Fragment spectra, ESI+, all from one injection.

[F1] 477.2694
m/z 187.1447/999 [C9H19N2O2+]; 215.1413/317 [C10H19N2O3+]; 188.1505/201; 120.0852/169; 116.0743/141; 263.1401/122 [C14H19N2O3+]; 265.1465/59 [C15H21O4+]; 267.1360/57 [C13H19N2O4+]; 201.1206/47; 103.0597/47; 185.1660/46 [C10H21N2O+]; 121.0891/46; 182.0520/41; 311.0876/41; 475.2881/41; 230.1211/40; 175.1231/40 [C11H15N2+]; 169.1378/36.
-> Likely formula C24H36N4O6 ([M+H]+, ion C24H37N4O6+). Elutes at 197 s.
Candidates for C24H36N4O6 [M+H]+, with the chance of each: CC(C)CC(NC(=O)C(N)C(C)O)C(=O)NC(Cc1ccccc1)C(=O)N1CCCC1C(=O)O (in silico), p=5%; CCC(C)C(NC(=O)C(N)C(C)O)C(=O)NC(Cc1ccccc1)C(=O)N1CCCC1C(=O)O (in silico), p=4%; CNCCCCC(NC(=O)C(C)O)C(=O)NC(Cc1ccccc1)C(=O)N1CCCC1C(=O)O (in silico), p=3%; something else, p=88%

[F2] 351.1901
m/z 192.0679/999 [C13H8N2+•]; 158.1193/337 [C8H16NO2+ (C10H11NO3 lost)]; 234.1129/282 [C13H16NO3+ (C5H11NO2 lost)]; 178.0524/128; 193.0723/100; 235.1192/74; 144.0833/53; 166.0525/36; 159.1237/34; 159.0988/31; 170.0692/30; 110.0767/26; 202.1112/25; 132.0849/25; 130.0707/24; 102.0590/24; 179.0590/22; 220.0677/21.
-> Likely formula C18H26N2O5 ([M+H]+, ion C18H27N2O5+). This scan alone may not settle the call. Elutes at 196 s.

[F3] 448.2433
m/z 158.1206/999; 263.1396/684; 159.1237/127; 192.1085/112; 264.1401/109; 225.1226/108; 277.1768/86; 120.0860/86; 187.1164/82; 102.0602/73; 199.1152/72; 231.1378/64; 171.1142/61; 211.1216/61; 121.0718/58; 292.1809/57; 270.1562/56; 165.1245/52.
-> Ion formula probably C23H34N3O6+. Some main peaks are unassigned, so the spectrum may be mixed. Elutes at 209 s.

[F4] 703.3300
m/z 213.1246/999 [C10H17N2O3+]; 201.1251/304 [C9H17N2O3+]; 214.1252/119; 185.0919/87; 213.0888/77; 229.1198/72; 120.0860/66; 116.0727/45; 328.1510/40 [C14H22N3O6+]; 196.0630/35; 263.1094/30; 407.2036/30; 409.2199/24; 310.1441/23; 235.1084/22; 475.1913/20.
-> Ion formula probably C33H47N6O11+. Elutes at 201 s.

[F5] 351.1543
m/z 192.0670/999 [C10H10NO3+ (C7H13NO3 lost)]; 159.0922/486 [C10H11N2+ (C7H12O6 lost)]; 234.1160/289 [C16H14N2+•]; 158.1199/227; 132.0863/211; 144.0810/169 [C10H10N+]; 170.0631/164; 130.0706/160; 166.0499/158 [C8H8NO3+ (C9H15NO3 lost)]; 161.1351/124; 178.0531/118; 171.1192/102; 160.1296/91; 227.1447/88 [C16H19O+ (CH4N2O5 lost)]; 119.0522/82; 193.0697/80; 119.0872/77 [C9H11+]; 160.0894/76.
-> Likely formula C17H22N2O6 ([M+H]+, ion C17H23N2O6+). This scan alone may not settle the call. Elutes at 198 s.
Candidates for C17H22N2O6 [M+H]+, with the chance of each: CC(C)CC(C(=O)NC(C)C(=O)O)N1Cc2c(O)cc(O)cc2C1=O (in silico), p=11%; something else, p=89%

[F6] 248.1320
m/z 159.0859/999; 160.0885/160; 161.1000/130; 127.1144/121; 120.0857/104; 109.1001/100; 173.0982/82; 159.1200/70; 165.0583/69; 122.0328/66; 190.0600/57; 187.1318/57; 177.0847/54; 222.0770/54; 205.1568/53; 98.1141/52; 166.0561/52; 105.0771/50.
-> Ion formula C11H22NO3S+; adduct and structure open. This scan alone may not settle the call. Some main peaks are unassigned, so the spectrum may be mixed. Elutes at 192 s.

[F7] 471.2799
m/z 215.1409/999 [C10H19N2O3+]; 116.0760/182; 102.0606/160; 243.1306/156 [C6H19N4O6+]; 216.1449/137; 229.1543/89 [C11H21N2O3+]; 133.0512/69; 197.1297/61 [C10H17N2O2+]; 276.1406/46; 227.1427/43; 313.0832/42; 221.1583/39; 187.1053/38; 233.1215/37; 108.0298/37; 247.0632/37; 137.0839/36; 140.1426/36.
-> Ion formula probably C22H39N4O7+. Elutes at 202 s.

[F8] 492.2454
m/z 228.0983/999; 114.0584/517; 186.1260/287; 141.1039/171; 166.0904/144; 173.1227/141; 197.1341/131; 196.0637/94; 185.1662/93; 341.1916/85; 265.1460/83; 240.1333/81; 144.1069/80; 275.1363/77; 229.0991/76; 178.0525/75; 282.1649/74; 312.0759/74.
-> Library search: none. Formula: undetermined. Low-mass fragments fit 141.1039 C7H13N2O+. Elutes at 198 s.

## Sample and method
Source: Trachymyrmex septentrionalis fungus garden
Mass spectrometer: maXis
Time: day 4
Extract: dichloromethane:methanol 2:1
Treatment: PBS control
Material: fungus garden
Project: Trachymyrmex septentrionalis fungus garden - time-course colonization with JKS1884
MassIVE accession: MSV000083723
